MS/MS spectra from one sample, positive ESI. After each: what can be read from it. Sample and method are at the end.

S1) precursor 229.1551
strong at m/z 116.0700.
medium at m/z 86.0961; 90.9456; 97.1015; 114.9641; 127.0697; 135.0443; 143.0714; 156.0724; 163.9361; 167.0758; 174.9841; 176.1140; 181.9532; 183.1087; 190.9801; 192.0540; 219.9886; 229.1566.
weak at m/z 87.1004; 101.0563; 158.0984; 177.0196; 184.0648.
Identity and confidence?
The ion is C11H21N2O3+. This scan alone may not settle the call. Retention 115 s.

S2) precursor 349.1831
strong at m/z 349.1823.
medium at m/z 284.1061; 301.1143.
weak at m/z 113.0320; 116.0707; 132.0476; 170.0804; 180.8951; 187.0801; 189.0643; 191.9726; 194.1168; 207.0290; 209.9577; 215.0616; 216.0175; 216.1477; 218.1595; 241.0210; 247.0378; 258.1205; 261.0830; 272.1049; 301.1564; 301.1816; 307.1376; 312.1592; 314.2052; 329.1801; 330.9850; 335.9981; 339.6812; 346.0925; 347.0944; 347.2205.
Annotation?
Tentative composition C14H30NaO8+. Another ion of the same compound would help confirm this. Retention 113 s.

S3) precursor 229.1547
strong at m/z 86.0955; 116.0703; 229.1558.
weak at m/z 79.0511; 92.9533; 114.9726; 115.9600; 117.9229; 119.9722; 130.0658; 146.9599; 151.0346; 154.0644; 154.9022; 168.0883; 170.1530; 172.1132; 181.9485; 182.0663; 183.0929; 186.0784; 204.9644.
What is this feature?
Likely formula C11H20N2O3 ([M+H]+, ion C11H21N2O3+). Class: Carboxylic acids and derivatives. This scan alone may not settle the call. Retention 108 s.
Annotated peaks: 86.0955 C5H12N+ | 116.0703 C5H10NO2+ | 170.1530 C10H20NO+ (CHNO2 lost) | 229.1558 precursor
Possible structures for C11H20N2O3 [M+H]+ (probability): H-Ile-Pro-OH, CCC(C)C(N)C(=O)N1CCCC1C(=O)O 0.16 | Leucylproline, CC(C)CC(N)C(=O)N1CCCC1C(=O)O 0.10 | something else 0.74

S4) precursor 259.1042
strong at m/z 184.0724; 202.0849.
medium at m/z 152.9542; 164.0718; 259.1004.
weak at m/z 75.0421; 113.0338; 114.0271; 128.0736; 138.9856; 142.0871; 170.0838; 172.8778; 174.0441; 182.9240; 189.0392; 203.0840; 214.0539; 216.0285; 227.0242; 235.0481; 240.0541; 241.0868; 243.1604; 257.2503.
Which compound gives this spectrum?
Mass differences fit C2H5NO2 to 184.0724. Small ions: 113.0338 C4H5N2O2+. Retention 119 s.

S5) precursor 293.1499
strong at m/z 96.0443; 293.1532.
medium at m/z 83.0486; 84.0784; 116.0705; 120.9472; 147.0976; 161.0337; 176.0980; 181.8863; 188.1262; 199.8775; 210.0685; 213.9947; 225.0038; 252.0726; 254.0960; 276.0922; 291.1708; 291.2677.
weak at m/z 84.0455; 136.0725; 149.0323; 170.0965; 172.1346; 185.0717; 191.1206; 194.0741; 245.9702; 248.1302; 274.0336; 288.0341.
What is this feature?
Small ions: 116.0705 C5H10NO2+, 96.0443 C5H6NO+, 83.0486 C5H7O+. Retention 116 s.

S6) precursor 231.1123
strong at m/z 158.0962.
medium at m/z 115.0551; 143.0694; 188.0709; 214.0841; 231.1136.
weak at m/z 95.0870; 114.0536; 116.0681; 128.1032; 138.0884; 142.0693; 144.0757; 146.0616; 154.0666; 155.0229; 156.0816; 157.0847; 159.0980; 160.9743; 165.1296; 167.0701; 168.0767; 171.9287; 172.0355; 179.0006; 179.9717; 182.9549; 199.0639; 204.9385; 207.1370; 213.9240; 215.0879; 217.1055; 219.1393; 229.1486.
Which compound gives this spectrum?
The ion is C13H15N2O2+. This scan alone may not settle the call. Retention 115 s.
Annotated peaks: 158.0962 C11H12N+ (C2H3NO2 lost) | 214.0841 C13H12NO2+ (NH3 lost) | 231.1136 precursor
Possible structures for C13H14N2O2 [M+H]+ (probability): Tetrahydroharman-3-carboxylic acid, CC1NC(C(=O)O)Cc2c1[nH]c1ccccc21 0.22 | N-[2-(2-methyl-1H-indol-3-yl)ethyl]-2-oxoacetamide, Cc1[nH]c2ccccc2c1CCNC(=O)C=O 0.03 | something else 0.75

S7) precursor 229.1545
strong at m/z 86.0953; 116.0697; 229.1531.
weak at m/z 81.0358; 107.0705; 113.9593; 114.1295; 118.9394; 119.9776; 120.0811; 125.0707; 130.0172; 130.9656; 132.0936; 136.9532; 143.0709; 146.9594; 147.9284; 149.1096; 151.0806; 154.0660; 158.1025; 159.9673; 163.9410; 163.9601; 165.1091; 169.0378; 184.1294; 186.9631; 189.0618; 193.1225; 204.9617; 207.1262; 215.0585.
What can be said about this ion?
Likely formula C11H20N2O3 ([M+H]+, ion C11H21N2O3+). Class: Carboxylic acids and derivatives. Retention 109 s.
Annotated peaks: 86.0953 C5H12N+ | 116.0697 C5H10NO2+ | 229.1531 precursor
Possible structures for C11H20N2O3 [M+H]+ (probability): H-Ile-Pro-OH, CCC(C)C(N)C(=O)N1CCCC1C(=O)O 0.20 | Leucylproline, CC(C)CC(N)C(=O)N1CCCC1C(=O)O 0.12 | something else 0.68

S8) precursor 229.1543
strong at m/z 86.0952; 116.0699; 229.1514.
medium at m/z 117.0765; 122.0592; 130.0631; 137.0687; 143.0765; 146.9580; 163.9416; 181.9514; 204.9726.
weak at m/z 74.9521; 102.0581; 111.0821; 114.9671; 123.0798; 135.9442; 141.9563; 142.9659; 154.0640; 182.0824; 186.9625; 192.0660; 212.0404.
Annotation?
Small ions: 123.0798 C8H11O+, 116.0699 C5H10NO2+, 86.0952 C5H12N+. Retention 112 s.

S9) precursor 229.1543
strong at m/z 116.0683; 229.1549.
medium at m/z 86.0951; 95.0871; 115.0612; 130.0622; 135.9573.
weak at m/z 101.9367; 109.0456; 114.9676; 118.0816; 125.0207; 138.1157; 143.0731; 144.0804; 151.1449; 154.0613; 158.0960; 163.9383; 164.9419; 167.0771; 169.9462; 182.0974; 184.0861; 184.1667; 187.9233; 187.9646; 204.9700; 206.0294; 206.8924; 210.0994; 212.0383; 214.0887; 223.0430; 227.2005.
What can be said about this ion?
The ion is C11H21N2O3+. This scan alone may not settle the call. Much of the strong signal is not assigned to this ion. Retention 114 s.

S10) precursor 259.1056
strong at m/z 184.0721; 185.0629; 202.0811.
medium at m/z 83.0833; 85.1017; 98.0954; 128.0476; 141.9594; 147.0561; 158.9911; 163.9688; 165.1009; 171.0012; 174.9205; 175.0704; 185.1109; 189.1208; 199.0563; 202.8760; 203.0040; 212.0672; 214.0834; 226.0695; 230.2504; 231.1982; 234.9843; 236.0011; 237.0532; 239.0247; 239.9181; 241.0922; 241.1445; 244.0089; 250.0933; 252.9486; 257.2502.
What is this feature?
Mass differences fit CH3NO to 214.0834, C2H5NO2 to 184.0721. Small ions: 98.0954 C6H12N+. Retention 110 s.

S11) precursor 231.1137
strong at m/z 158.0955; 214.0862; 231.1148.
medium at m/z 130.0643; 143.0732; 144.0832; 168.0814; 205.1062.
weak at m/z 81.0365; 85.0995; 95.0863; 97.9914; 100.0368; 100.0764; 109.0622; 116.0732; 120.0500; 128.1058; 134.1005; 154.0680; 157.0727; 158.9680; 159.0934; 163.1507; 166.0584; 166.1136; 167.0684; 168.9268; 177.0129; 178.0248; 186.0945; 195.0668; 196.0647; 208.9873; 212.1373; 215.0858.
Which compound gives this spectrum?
Mass differences fit NH3 to 214.0862. Small ions: 158.0955 C11H12N+, 130.0643 C9H8N+. Retention 116 s.

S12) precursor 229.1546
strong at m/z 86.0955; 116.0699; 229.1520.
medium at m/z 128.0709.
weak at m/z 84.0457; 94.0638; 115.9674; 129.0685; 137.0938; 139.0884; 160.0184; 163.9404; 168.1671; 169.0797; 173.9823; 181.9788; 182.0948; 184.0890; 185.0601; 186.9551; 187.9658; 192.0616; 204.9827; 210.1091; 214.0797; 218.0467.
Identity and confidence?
Tentatively H-Ile-Pro-OH, CCC(C)C(N)C(=O)N1CCCC1C(=O)O or a related isomer (C11H20N2O3, [M+H]+). Class: Carboxylic acids and derivatives. Retention 110 s.
Annotated peaks: 86.0955 C5H12N+ | 94.0638 C6H8N+ | 116.0699 C5H10NO2+ | 129.0685 C10H9+ | 229.1520 precursor
Possible structures for C11H20N2O3 [M+H]+ (probability): H-Ile-Pro-OH, CCC(C)C(N)C(=O)N1CCCC1C(=O)O 0.22 | Leucylproline, CC(C)CC(N)C(=O)N1CCCC1C(=O)O 0.11 | something else 0.67

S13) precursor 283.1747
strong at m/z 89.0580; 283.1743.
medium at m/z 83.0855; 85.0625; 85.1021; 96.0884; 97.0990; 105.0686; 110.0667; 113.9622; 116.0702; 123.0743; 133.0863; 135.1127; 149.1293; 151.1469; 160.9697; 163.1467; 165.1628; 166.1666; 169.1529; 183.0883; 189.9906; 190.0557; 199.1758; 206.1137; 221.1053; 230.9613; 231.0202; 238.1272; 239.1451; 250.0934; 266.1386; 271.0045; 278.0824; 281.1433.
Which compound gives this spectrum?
Tentative composition C12H27O7+. Much of the strong signal is not assigned to this ion. Retention 114 s.

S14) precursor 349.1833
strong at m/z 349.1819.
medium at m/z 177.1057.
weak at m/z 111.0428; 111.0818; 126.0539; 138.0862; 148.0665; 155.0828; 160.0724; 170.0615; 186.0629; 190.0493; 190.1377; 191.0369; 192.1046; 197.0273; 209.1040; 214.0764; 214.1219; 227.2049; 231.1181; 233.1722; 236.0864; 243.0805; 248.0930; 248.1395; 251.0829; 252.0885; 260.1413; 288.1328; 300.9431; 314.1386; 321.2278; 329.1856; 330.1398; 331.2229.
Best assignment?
Tentative composition C14H30NaO8+. Another ion of the same compound would help confirm this. Retention 114 s.

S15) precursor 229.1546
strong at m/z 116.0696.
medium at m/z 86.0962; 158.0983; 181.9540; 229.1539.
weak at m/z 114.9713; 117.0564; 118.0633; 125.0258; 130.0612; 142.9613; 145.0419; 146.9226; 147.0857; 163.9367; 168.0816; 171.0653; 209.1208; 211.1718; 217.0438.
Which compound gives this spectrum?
Likely formula C11H20N2O3 ([M+H]+, ion C11H21N2O3+). Class: Carboxylic acids and derivatives. This scan alone may not settle the call. Retention 107 s.
Annotated peaks: 86.0962 C5H12N+ | 116.0696 C5H10NO2+ | 229.1539 precursor
Possible structures for C11H20N2O3 [M+H]+ (probability): H-Ile-Pro-OH, CCC(C)C(N)C(=O)N1CCCC1C(=O)O 0.19 | Leucylproline, CC(C)CC(N)C(=O)N1CCCC1C(=O)O 0.07 | something else 0.74

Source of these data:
Organism: Homo sapiens
Acquired on: maXis
Material: feces (swab extract)
Extract: 90% ethanol
Project: AMG 500 09202016
